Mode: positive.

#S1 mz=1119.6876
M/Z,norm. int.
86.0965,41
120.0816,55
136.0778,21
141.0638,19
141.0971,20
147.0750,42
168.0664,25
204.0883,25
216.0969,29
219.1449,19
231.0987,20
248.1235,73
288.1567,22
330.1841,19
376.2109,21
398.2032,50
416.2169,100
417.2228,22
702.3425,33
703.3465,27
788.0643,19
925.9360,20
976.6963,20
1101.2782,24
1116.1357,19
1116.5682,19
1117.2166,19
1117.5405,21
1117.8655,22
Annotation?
Fragments with one fitting formula: 147.0750 C5H11N2O3+, 86.0965 C5H12N+. It comes off at 3.7 min.

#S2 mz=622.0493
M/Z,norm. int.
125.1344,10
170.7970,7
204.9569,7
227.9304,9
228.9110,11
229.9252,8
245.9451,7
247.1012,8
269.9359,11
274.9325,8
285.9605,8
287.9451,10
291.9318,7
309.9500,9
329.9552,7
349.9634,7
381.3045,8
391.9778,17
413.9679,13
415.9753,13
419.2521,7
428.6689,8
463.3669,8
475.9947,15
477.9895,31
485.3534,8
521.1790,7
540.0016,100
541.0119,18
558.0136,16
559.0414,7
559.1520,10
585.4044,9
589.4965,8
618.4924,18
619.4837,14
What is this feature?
Mass differences fit C6H10O4 to 475.9947. It comes off at 5.6 min.

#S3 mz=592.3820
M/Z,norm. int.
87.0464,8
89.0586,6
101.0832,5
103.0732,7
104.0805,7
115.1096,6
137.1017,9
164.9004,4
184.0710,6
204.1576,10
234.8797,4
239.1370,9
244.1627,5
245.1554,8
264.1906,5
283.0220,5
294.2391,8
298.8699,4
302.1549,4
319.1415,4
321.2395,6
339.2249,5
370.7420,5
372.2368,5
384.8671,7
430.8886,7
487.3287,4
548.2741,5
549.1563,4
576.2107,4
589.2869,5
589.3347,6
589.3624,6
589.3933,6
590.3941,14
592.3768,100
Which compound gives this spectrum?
Fragments with one fitting formula: 104.0805 C3H10N3O+, 89.0586 C4H9O2+. It comes off at 4.6 min.

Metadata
Organism: Homo sapiens
MS platform: maXis
Preparation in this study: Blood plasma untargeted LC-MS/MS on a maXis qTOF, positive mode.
Time: 005 min after dosing
Clinical group: before antibiotics
Material: blood plasma
Method: LC-MS/MS positive mode maXis
Treatment: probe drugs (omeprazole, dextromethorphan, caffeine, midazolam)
Dataset: INN - Drug Metabolism Blood
Keywords: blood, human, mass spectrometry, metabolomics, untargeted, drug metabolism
